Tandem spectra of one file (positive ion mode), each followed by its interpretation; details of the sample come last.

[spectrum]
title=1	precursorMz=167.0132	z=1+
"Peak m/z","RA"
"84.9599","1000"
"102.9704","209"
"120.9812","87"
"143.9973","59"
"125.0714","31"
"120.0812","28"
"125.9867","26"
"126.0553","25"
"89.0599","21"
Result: Likely inorganic or metal-containing ion. tR 3.0 min.

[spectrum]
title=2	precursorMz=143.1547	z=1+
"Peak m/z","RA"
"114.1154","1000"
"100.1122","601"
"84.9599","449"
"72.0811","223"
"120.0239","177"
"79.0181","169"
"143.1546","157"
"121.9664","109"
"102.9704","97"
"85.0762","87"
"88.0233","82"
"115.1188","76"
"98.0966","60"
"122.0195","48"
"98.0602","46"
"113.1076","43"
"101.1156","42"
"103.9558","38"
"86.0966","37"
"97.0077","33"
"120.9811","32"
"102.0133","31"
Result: Likely formula C8H18N2 ([M+H]+, ion C8H19N2+). tR 3.0 min.
Annotated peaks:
  143.1546 = C8H19N2+ (precursor)
  113.1076 = C6H13N2+ (C2H6 lost)
  100.1122 = C6H14N+ (C2H5N lost)
  98.0966 = C6H12N+ (C2H7N lost)
  85.0762 = C4H9N2+ (C4H10 lost)
  72.0811 = C4H10N+ (C4H9N lost)

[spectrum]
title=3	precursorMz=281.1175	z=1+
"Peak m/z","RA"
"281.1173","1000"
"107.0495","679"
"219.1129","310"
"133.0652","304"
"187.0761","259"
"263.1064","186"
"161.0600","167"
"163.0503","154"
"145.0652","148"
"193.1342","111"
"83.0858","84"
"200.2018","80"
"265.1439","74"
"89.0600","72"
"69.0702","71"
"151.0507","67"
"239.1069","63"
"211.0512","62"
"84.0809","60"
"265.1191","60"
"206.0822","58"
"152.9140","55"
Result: Likely formula C18H16O3 ([M+H]+, ion C18H17O3+). tR 3.1 min.
Structure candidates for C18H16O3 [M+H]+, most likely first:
  CC1c2cc(C=CC=O)ccc2OC1c1ccc(O)cc1 (0.07)
  Oc1ccc(C2Oc3ccc(O)cc3C3=CCCC32)cc1 (0.07)
  O=CC(=Cc1ccc(O)cc1)CC=Cc1ccc(O)cc1 (0.07)
  other (0.79)
Annotated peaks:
  281.1173 = C18H17O3+ (precursor)
  263.1064 = C18H15O2+ (H2O lost)
  239.1069 = C16H15O2+ (C2H2O lost)
  187.0761 = C12H11O2+ (C6H6O lost)
  161.0600 = C10H9O2+
  145.0652 = C10H9O+
  133.0652 = C9H9O+
  107.0495 = C7H7O+
  83.0858 = C6H11+
  69.0702 = C5H9+

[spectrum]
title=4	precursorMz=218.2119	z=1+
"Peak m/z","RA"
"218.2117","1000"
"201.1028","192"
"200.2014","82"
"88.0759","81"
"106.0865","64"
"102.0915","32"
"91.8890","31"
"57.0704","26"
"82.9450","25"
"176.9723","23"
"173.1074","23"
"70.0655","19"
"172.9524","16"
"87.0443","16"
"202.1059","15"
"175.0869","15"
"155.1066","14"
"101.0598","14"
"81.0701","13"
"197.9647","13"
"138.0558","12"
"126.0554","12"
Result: Composition C12H28NO2+; not identified further. tR 3.1 min.
Annotated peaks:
  218.2117 = C12H28NO2+ (precursor)
  200.2014 = C12H26NO+ (H2O lost)
  101.0598 = C5H9O2+
  87.0443 = C4H7O2+
  81.0701 = C6H9+
  57.0704 = C4H9+

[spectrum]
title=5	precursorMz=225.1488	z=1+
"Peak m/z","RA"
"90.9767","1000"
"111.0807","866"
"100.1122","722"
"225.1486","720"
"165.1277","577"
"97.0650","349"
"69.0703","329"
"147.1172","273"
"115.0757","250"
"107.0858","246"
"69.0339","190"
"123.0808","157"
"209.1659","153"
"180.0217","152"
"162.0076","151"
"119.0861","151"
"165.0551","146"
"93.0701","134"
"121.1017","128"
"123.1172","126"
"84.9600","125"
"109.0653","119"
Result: Likely formula C13H20O3 ([M+H]+, ion C13H21O3+). tR 3.1 min.
Annotated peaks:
  225.1486 = C13H21O3+ (precursor)
  165.1277 = C11H17O+ (C2H4O2 lost)
  147.1172 = C11H15+ (C2H6O3 lost)
  123.1172 = C9H15+
  123.0808 = C8H11O+
  121.1017 = C9H13+
  119.0861 = C9H11+
  115.0757 = C6H11O2+
  111.0807 = C7H11O+
  109.0653 = C7H9O+
  107.0858 = C8H11+
  97.0650 = C6H9O+
  93.0701 = C7H9+
  69.0703 = C5H9+
  69.0339 = C4H5O+

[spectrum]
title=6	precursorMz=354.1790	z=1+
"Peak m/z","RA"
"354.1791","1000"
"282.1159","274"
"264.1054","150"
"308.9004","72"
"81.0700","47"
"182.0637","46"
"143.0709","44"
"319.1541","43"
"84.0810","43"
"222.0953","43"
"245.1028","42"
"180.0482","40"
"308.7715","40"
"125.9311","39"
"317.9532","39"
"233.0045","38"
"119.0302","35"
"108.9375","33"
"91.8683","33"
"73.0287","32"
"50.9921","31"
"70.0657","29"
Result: Composition C18H25N3NaO3+; not identified further. Another ion of the same compound would help confirm this. tR 3.1 min.

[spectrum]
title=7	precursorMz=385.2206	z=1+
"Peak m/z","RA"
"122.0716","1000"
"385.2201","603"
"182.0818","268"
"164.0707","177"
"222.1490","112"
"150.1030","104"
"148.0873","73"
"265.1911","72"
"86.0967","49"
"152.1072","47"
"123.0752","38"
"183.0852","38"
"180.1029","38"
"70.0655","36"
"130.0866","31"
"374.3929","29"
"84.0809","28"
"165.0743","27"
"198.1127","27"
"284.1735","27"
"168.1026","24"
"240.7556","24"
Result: Ion formula probably C18H34NaO7+. Another ion of the same compound would help confirm this. tR 3.1 min.

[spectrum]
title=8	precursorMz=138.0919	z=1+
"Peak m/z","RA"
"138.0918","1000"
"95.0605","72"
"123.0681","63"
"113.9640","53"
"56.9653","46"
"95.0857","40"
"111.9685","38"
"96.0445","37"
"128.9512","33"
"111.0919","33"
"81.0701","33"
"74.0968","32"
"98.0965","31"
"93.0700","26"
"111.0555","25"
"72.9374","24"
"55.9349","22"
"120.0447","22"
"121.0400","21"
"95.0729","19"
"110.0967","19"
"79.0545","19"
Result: Ion formula probably C8H12NO+. Possibly formed in the source. tR 3.1 min.

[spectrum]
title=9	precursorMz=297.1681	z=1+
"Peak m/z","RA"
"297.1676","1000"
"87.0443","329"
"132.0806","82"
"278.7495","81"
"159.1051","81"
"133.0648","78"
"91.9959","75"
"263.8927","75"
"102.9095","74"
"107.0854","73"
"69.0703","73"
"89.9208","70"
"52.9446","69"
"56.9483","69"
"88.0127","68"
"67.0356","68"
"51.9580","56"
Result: Ion formula probably C14H26NaO5+. Another ion of the same compound would help confirm this. tR 3.1 min.

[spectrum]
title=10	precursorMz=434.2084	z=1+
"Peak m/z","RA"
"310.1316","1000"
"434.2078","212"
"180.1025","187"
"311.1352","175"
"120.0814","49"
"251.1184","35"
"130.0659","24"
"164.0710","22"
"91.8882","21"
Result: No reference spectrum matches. Tentative formulas, best first: C25H28N3O4+ 0.16. tR 3.1 min.

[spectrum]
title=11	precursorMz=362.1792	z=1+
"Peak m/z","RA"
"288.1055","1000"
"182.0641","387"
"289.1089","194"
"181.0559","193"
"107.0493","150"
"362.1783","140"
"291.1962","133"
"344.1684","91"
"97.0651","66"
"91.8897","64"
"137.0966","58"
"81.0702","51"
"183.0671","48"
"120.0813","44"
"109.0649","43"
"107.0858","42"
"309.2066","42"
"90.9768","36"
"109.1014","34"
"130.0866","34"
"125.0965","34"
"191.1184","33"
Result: Likely formula C20H27NO3S ([M+H]+, ion C20H28NO3S+). tR 3.1 min.
Annotated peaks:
  362.1783 = C20H28NO3S+ (precursor)
  344.1684 = C20H26NO2S+ (H2O lost)
  291.1962 = C18H27O3+ (C2HNS lost)
  288.1055 = C16H18NO2S+ (C4H10O lost)
  182.0641 = C9H12NOS+
  181.0559 = C9H11NOS+•
  137.0966 = C9H13O+
  120.0813 = C8H10N+
  109.0649 = C7H9O+
  107.0858 = C8H11+
  107.0493 = C7H7O+
  97.0651 = C6H9O+
  81.0702 = C6H9+

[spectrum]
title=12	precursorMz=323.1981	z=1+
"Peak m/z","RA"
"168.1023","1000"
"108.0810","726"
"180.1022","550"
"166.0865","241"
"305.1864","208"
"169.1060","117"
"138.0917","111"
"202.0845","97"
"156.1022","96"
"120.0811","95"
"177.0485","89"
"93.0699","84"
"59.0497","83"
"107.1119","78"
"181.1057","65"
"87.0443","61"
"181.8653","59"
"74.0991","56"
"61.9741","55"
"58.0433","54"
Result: Ion formula probably C17H27N2O4+. tR 3.2 min.
Annotated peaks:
  305.1864 = C17H25N2O3+ (H2O lost)
  180.1022 = C10H14NO2+
  168.1023 = C9H14NO2+
  166.0865 = C9H12NO2+
  156.1022 = C8H14NO2+
  138.0917 = C8H12NO+
  120.0811 = C8H10N+
  108.0810 = C7H10N+
  93.0699 = C7H9+
  87.0443 = C4H7O2+
  59.0497 = C3H7O+

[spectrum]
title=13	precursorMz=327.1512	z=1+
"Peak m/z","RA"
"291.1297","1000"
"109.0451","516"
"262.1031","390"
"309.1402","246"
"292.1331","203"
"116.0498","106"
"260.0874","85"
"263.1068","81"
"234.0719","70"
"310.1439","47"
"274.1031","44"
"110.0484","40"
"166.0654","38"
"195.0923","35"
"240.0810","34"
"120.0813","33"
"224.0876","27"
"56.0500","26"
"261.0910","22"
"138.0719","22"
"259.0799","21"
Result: [M+H]+ of C19H19FN2O2; a weak lead is N#Cc1ccc2c(c1)COC2(CCCNCO)c1ccc(F)cc1 or something close to it. tR 3.2 min.
Structure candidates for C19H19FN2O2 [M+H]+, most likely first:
  N#Cc1ccc2c(c1)COC2(CCCNCO)c1ccc(F)cc1 (0.32)
  CN(O)CCCC1(c2ccc(F)cc2)OCc2cc(C#N)ccc21 (in silico) (0.06)
  other (0.62)
Annotated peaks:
  309.1402 = C19H18FN2O+ (H2O lost)
  291.1297 = C19H16FN2+ (2 H2O lost)
  274.1031 = C19H13FN+ (2 H2O + NH3 lost)
  262.1031 = C18H13FN+ (CH7NO2 lost)
  260.0874 = C18H11FN+ (CH9NO2 lost)
  234.0719 = C16H9FN+ (C3H11NO2 lost)
  116.0498 = C8H6N+
  109.0451 = C7H6F+

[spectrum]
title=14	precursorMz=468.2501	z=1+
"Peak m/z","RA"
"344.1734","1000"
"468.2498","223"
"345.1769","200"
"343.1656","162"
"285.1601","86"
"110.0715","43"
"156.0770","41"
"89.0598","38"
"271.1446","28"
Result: Ion formula probably C26H34N3O5+. This scan alone may not settle the call. tR 3.2 min.
Annotated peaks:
  468.2498 = C26H34N3O5+ (precursor)
  344.1734 = C19H24N2O4+•
  343.1656 = C19H23N2O4+
  285.1601 = C17H21N2O2+
  156.0770 = C6H10N3O2+
  110.0715 = C5H8N3+

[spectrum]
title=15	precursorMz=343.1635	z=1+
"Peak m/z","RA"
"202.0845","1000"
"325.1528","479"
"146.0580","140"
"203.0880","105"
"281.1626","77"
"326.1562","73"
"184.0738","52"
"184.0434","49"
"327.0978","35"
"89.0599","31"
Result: Ion formula probably C17H24N2NaO4+. This scan alone may not settle the call. tR 3.2 min.
Annotated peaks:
  325.1528 = C17H22N2NaO3+ (H2O lost)
  281.1626 = C16H22N2NaO+ (CH2O3 lost)
  202.0845 = C10H13NNaO2+
  184.0738 = C10H11NNaO+
  146.0580 = C7H9NNaO+

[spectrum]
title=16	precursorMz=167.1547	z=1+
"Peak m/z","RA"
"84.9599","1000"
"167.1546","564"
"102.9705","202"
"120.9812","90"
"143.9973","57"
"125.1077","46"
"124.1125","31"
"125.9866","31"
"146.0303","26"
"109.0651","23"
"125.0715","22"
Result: Ion formula probably C10H19N2+. This spectrum alone may not be enough to confirm it. Much of the strong signal is not assigned to this ion. tR 3.2 min.

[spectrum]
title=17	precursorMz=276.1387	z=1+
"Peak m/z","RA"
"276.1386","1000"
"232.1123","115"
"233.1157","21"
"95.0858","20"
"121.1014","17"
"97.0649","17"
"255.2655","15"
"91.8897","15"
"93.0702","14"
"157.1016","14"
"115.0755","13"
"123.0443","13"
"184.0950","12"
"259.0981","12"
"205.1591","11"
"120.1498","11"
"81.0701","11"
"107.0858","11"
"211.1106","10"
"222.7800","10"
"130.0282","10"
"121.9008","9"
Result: Ion formula probably C19H18NO+. tR 3.2 min.
Annotated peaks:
  276.1386 = C19H18NO+ (precursor)
  232.1123 = C17H14N+ (C2H4O lost)
  157.1016 = C12H13+
  121.1014 = C9H13+
  107.0858 = C8H11+
  97.0649 = C6H9O+
  95.0858 = C7H11+
  93.0702 = C7H9+
  81.0701 = C6H9+

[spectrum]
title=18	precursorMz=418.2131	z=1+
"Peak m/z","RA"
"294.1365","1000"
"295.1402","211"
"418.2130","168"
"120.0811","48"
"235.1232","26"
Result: Ion formula probably C20H33N3NaO3S+. Another ion of the same compound would help confirm this. tR 3.2 min.

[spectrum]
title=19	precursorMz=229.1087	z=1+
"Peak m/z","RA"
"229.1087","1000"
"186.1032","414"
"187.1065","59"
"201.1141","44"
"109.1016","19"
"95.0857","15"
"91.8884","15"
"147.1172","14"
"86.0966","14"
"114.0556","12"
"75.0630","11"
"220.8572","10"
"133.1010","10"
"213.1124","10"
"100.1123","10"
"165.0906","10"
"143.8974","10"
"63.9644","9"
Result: Likely formula C12H12N4O ([M+H]+, ion C12H13N4O+). tR 3.2 min.
Structure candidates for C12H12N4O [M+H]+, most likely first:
  CC1(C)CC2(C)OC(=N)C1(C#N)C2(C#N)C#N (0.39)
  other (0.61)
Annotated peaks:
  229.1087 = C12H13N4O+ (precursor)
  201.1141 = C11H13N4+ (CO lost)
  186.1032 = C11H12N3+ (HNCO lost)

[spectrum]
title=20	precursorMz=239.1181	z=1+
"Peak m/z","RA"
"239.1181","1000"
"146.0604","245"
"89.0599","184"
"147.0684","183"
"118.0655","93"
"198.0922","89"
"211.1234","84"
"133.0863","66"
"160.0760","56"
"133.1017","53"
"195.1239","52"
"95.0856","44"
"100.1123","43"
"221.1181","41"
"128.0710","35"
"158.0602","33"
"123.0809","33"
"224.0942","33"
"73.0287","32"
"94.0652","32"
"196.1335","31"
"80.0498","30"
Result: Probably not a sample metabolite as such: calcium adduct ion, CaC9H19N4O+. tR 3.3 min.

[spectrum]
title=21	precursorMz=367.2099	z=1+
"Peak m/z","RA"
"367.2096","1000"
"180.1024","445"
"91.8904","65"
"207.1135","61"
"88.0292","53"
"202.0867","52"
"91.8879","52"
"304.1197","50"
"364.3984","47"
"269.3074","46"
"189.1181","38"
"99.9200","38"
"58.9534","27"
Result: Ion formula probably C18H32NaO6+. This scan alone may not settle the call. tR 3.3 min.

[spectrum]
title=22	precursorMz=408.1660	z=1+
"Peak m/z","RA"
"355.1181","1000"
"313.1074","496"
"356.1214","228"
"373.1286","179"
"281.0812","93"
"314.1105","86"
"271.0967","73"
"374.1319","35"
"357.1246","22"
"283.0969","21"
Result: Tentatively COc1cc(CCC(=O)O)cc(-c2cc(CCC(=O)O)cc(OC)c2O)c1O (C20H22O8, [M+NH4]+). tR 3.3 min.
Structure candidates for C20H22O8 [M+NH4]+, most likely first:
  COc1cc(CCC(=O)O)cc(-c2cc(CCC(=O)O)cc(OC)c2O)c1O (0.64)
  other (0.36)
Annotated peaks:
  373.1286 = C20H21O7+ (H2O + NH3 lost)
  355.1181 = C20H19O6+ (2 H2O + NH3 lost)
  313.1074 = C18H17O5+ (C2H9NO3 lost)
  281.0812 = C17H13O4+
  271.0967 = C16H15O4+

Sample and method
Sample origin: Homo sapiens
Instrument: Q Exactive
Preparation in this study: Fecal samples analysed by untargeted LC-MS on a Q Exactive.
Clinical group: inflammatory bowel disease
Material: feces
Data set: IBD Stool Samples Metabolomics
